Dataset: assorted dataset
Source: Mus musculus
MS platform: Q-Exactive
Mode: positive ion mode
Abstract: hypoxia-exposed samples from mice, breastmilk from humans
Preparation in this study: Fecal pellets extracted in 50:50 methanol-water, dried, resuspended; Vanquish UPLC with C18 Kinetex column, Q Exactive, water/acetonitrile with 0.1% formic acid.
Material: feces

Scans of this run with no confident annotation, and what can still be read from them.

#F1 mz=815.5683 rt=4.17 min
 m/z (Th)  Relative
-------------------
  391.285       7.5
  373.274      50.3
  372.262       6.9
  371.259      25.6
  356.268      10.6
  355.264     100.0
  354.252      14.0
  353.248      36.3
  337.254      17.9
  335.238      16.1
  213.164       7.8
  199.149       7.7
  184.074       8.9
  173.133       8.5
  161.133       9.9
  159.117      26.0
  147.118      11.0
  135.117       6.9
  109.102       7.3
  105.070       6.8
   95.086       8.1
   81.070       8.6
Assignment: Fragments with one fitting formula: 173.133 C13H17+, 161.133 C12H17+, 159.117 C12H15+, 147.118 C11H15+, 135.117 C10H15+, 109.102 C8H13+, 105.070 C8H9+, 95.086 C7H11+, 81.070 C6H9+.

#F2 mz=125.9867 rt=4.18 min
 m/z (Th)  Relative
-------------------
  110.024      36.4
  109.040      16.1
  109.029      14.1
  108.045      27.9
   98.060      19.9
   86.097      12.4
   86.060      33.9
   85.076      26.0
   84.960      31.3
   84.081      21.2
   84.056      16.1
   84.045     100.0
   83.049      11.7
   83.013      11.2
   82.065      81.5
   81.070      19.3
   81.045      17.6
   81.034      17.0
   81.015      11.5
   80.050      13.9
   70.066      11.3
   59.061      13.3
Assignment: Not annotated.

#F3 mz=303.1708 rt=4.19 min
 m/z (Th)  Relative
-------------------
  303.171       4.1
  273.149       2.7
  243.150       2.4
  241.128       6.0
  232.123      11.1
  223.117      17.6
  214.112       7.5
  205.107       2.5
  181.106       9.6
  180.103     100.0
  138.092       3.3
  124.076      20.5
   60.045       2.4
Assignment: Ion formula probably C17H23N2O3+. Estimated probability 0.53.
Fragment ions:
303.171 C17H23N2O3+ (precursor)
180.103 C10H14NO2+
124.076 C7H10NO+

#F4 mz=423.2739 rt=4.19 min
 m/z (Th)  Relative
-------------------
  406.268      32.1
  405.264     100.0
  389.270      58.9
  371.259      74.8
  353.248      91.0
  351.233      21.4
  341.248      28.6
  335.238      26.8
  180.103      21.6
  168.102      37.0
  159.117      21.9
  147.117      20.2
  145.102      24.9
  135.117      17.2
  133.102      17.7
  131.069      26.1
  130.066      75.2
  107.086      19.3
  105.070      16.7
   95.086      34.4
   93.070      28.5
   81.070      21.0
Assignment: The ion is C24H39O6+. This scan alone may not settle the call.

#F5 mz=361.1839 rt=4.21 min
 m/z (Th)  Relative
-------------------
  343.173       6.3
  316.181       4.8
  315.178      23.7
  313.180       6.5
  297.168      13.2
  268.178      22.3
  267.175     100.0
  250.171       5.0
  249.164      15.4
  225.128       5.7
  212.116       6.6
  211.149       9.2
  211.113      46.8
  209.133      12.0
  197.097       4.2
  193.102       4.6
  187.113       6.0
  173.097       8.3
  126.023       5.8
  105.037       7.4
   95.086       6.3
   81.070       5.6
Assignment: Formula candidates: C21H29O3S+ (80% of fragment height). Assuming C21H29O3S+: fragment formulas: 343.173 C21H27O2S+, 315.178 C20H27OS+, 313.180 C20H25O3+, 297.168 C20H25S+, 267.175 C19H23O+, 249.164 C19H21+, 225.128 C16H17O+, 211.149 C16H19+, 211.113 C15H15O+, 209.133 C16H17+, 197.097 C14H13O+, 193.102 C15H13+, 187.113 C13H15O+, 173.097 C12H13O+, 105.037 C4H9OS+, 95.086 C7H11+, 81.070 C6H9+. Precursor loses CH2O2 to 315.178, CH2O2 + H2O to 297.168.

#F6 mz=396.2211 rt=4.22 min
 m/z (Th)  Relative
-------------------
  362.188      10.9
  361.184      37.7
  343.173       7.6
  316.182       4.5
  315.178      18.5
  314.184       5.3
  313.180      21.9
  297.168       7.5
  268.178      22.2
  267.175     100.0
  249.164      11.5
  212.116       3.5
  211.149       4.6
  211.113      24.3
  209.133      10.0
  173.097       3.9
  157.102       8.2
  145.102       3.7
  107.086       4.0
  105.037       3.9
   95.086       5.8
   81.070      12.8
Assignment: C21H34NO4S+; most likely C21H30O4S as [M+NH4]+. No structure assigned. Estimated probability 0.89.
Fragment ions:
361.184 C21H29O3S+
343.173 C21H27O2S+
315.178 C20H27OS+
313.180 C20H25O3+
297.168 C20H25S+
267.175 C19H23O+
249.164 C19H21+
211.149 C16H19+
211.113 C15H15O+
209.133 C16H17+
157.102 C12H13+
95.086 C7H11+
81.070 C6H9+

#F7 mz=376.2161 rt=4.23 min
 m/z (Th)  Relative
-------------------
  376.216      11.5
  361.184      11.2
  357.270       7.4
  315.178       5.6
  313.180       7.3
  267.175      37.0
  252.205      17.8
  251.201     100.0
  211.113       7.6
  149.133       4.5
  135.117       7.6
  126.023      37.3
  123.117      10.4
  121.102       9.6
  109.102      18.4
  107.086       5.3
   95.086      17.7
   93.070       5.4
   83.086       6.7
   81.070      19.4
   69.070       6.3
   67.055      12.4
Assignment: Tentatively the lipid FA 16:2;O amide of taurine (C18H33NO5S, [M+H]+). Estimated probability 0.63.
Fragment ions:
376.216 C18H34NO5S+ (precursor)
251.201 C16H27O2+
211.113 C15H15O+
149.133 C11H17+
135.117 C10H15+
126.023 C2H8NO3S+
123.117 C9H15+
121.102 C9H13+
109.102 C8H13+
107.086 C8H11+
95.086 C7H11+
93.070 C7H9+
83.086 C6H11+
81.070 C6H9+
69.070 C5H9+
67.055 C5H7+

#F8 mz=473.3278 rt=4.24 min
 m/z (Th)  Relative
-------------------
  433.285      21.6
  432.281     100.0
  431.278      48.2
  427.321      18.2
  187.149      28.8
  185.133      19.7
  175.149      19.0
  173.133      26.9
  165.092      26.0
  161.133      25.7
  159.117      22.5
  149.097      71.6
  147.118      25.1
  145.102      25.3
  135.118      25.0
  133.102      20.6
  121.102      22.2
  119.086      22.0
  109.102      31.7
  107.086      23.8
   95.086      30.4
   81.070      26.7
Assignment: C29H45O5+; most likely C29H44O5 as [M+H]+. No structure assigned. Estimated probability 0.91.
Fragment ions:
427.321 C28H43O3+
187.149 C14H19+
185.133 C14H17+
175.149 C13H19+
173.133 C13H17+
165.092 C10H13O2+
161.133 C12H17+
159.117 C12H15+
149.097 C10H13O+
147.118 C11H15+
145.102 C11H13+
135.118 C10H15+
133.102 C10H13+
121.102 C9H13+
119.086 C9H11+
109.102 C8H13+
107.086 C8H11+
95.086 C7H11+
81.070 C6H9+

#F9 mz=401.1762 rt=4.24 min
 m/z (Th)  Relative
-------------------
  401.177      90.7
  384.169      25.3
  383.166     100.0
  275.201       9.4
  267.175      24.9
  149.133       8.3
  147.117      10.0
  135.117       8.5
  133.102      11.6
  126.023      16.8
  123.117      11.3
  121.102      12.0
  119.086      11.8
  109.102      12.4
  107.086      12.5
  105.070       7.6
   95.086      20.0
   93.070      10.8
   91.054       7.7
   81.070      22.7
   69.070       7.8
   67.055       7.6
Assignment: C21H30NaO4S+; most likely C21H30O4S as [M+Na]+. No structure assigned. This ion alone may not settle the call. Estimated probability 0.81.
Fragment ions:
401.177 C21H30NaO4S+ (precursor)
383.166 C21H28NaO3S+
275.201 C18H27O2+
267.175 C19H23O+
149.133 C11H17+
147.117 C11H15+
135.117 C10H15+
133.102 C10H13+
123.117 C9H15+
121.102 C9H13+
119.086 C9H11+
109.102 C8H13+
107.086 C8H11+
105.070 C8H9+
95.086 C7H11+
93.070 C7H9+
91.054 C7H7+
81.070 C6H9+
69.070 C5H9+
67.055 C5H7+

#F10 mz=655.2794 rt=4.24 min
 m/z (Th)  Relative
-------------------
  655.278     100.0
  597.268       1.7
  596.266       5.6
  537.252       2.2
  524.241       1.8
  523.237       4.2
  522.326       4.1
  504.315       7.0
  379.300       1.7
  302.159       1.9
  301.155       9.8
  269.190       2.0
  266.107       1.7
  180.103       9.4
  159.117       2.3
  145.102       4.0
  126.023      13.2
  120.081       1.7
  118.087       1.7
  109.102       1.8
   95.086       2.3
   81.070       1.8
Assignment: Ion formula probably C36H39N4O8+. This scan alone may not settle the call. Estimated probability 0.57.
Fragment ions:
655.278 C36H39N4O8+ (precursor)
523.237 C31H31N4O4+
301.155 C17H21N2O3+
269.190 C19H25O+
266.107 C16H14N2O2+•
180.103 C10H14NO2+
159.117 C12H15+
145.102 C11H13+
120.081 C8H10N+
118.087 C5H12NO2+
109.102 C8H13+
95.086 C7H11+
81.070 C6H9+

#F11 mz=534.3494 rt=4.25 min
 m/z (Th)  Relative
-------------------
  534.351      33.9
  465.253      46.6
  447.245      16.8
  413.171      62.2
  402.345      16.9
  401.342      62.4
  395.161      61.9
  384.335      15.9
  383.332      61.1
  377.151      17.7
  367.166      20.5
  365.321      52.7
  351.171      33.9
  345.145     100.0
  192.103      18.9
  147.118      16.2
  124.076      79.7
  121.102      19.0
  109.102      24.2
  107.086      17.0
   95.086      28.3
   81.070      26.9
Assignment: Ion formula probably C27H52NO7S+. This scan alone may not settle the call.

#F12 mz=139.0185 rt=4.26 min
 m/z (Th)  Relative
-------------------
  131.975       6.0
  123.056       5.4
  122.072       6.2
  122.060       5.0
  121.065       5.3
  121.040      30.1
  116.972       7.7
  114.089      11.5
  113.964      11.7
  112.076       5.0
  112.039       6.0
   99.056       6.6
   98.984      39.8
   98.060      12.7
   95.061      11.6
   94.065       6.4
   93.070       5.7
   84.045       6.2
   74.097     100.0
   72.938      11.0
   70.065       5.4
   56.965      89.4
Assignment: No annotation.

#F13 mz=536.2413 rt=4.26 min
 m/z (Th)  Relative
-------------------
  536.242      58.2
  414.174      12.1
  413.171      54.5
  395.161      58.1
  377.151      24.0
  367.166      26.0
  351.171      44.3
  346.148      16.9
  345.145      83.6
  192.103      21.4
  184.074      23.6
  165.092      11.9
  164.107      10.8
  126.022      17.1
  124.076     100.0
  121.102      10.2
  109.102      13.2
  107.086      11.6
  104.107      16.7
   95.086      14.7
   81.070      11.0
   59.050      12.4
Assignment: Fragments with one fitting formula: 164.107 C10H14NO+, 124.076 C7H10NO+, 121.102 C9H13+, 109.102 C8H13+, 107.086 C8H11+, 104.107 C5H14NO+, 95.086 C7H11+, 81.070 C6H9+, 59.050 C3H7O+. Possible markers: 104.107 (choline).

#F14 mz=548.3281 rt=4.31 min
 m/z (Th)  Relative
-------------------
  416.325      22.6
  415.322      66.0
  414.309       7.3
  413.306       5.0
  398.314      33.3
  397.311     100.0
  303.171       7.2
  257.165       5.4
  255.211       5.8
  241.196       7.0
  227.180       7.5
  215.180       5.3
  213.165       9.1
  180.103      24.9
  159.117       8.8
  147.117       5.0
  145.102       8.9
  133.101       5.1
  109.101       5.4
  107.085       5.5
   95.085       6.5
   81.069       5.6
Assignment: The ion is C27H50NO8S+.

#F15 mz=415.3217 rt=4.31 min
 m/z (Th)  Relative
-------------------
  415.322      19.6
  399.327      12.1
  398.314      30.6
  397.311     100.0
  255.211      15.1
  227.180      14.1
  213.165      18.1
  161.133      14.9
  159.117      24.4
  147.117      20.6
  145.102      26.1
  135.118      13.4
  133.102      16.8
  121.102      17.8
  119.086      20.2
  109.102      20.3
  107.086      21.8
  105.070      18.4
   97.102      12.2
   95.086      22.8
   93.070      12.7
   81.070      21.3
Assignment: Likely trihydroxycholestanoic acid, CC(CCCC(C)C1CCC2C3C(O)CC4CC(O)CCC4(C)C3CC(O)C12C)C(=O)O or a close isomer (C27H46O5, [M+H-2H2O]+). Estimated probability 0.83.
Structure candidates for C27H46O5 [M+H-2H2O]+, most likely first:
0.21 trihydroxycholestanoic acid, CC(CCCC(C)C1CCC2C3C(O)CC4CC(O)CCC4(C)C3CC(O)C12C)C(=O)O
0.06 CC(CCCC(C)C1CC(O)C2C3C(O)CC4CC(O)CCC4(C)C3CCC12C)C(=O)O
0.04 CCC1C(O)C2C(CC(O)C3(C)C(C(C)CC(C)C(=O)O)CCC23)C2(C)CCC(O)CC12
0.69 none of these
Fragment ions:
415.322 C27H43O3+ (precursor)
397.311 C27H41O2+
255.211 C19H27+
227.180 C17H23+
213.165 C16H21+
161.133 C12H17+
159.117 C12H15+
147.117 C11H15+
145.102 C11H13+
135.118 C10H15+
133.102 C10H13+
121.102 C9H13+
119.086 C9H11+
109.102 C8H13+
107.086 C8H11+
105.070 C8H9+
97.102 C7H13+
95.086 C7H11+
93.070 C7H9+
81.070 C6H9+

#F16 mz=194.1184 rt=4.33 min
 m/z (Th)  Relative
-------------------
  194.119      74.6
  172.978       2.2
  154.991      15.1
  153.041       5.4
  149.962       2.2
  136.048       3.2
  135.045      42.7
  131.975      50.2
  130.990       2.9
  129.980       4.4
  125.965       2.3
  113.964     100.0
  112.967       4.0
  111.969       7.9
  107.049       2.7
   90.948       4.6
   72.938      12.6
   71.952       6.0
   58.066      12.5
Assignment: Ion formula probably C11H16NO2+. This scan alone may not settle the call. Much of the strong signal is not assigned to this ion.

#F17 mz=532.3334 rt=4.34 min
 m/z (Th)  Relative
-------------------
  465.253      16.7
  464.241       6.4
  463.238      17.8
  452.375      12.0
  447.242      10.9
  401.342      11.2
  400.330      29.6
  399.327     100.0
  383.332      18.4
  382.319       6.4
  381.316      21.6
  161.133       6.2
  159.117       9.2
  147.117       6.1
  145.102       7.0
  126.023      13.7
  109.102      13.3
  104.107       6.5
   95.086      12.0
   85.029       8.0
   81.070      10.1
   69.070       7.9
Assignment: Ion formula probably C27H50NO7S+. This scan alone may not settle the call.

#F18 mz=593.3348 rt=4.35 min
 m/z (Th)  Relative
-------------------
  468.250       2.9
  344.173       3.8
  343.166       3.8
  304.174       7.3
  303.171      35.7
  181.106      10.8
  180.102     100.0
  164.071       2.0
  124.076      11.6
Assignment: Tentatively Urobilinogen, CCC1=C(C)C(Cc2[nH]c(Cc3[nH]c(CC4NC(=O)C(C)=C4CC)c(C)c3CCC(=O)O)c(CCC(=O)O)c2C)NC1=O (C33H44N4O6, [M+H]+). Estimated probability 0.65.
Structure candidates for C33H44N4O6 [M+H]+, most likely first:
0.65 Urobilinogen, CCC1=C(C)C(Cc2[nH]c(Cc3[nH]c(CC4NC(=O)C(C)=C4CC)c(C)c3CCC(=O)O)c(CCC(=O)O)c2C)NC1=O
0.06 CCC1=C(C)C(Cc2[nH]c(Cc3[nH]c(CC4NC(=O)C(CC)=C4C)c(C)c3CCC(=O)O)c(CCC(=O)O)c2C)NC1=O
0.29 none of these
Fragment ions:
303.171 C17H23N2O3+
180.102 C10H14NO2+
124.076 C7H10NO+

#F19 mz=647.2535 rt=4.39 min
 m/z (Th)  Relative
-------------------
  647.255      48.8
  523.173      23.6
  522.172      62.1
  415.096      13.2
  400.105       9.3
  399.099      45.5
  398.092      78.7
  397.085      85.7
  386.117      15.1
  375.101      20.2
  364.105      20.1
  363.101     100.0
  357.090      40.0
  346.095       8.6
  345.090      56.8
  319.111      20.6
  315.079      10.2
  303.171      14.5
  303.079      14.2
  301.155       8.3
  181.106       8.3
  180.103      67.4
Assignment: Formula candidates: C40H36N2NaO5+ (97% of fragment height).

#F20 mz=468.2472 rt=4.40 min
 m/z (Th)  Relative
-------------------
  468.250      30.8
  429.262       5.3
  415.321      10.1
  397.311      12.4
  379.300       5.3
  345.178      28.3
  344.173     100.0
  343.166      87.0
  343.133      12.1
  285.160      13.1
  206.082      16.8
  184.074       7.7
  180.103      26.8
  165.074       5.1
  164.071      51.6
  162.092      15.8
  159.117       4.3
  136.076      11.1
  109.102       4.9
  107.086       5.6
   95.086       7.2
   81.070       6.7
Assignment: Fragments with one fitting formula: 136.076 C8H10NO+, 107.086 C8H11+, 95.086 C7H11+, 81.070 C6H9+.

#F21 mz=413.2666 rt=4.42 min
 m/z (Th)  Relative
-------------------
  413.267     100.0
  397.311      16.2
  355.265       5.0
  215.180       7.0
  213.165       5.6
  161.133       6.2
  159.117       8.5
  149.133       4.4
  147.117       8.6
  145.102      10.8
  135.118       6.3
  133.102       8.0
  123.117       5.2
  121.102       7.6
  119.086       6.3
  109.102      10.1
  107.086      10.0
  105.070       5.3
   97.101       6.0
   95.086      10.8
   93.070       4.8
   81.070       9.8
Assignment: The ion is C24H38NaO4+. Likely class: Steroids and steroid derivatives. Estimated probability 0.97.
Fragment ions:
413.267 C24H38NaO4+ (precursor)
355.265 C24H35O2+
215.180 C16H23+
213.165 C16H21+
161.133 C12H17+
159.117 C12H15+
149.133 C11H17+
147.117 C11H15+
145.102 C11H13+
135.118 C10H15+
133.102 C10H13+
123.117 C9H15+
121.102 C9H13+
119.086 C9H11+
109.102 C8H13+
107.086 C8H11+
105.070 C8H9+
97.101 C7H13+
95.086 C7H11+
93.070 C7H9+
81.070 C6H9+

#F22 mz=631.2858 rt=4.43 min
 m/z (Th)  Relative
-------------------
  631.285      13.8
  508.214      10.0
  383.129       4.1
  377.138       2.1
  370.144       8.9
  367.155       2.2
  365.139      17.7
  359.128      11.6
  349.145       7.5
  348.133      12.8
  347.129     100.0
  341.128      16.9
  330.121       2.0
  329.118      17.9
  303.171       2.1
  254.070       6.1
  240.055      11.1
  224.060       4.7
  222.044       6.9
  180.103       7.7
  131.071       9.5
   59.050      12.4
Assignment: Fragments with one fitting formula: 131.071 C6H11O3+, 59.050 C3H7O+.
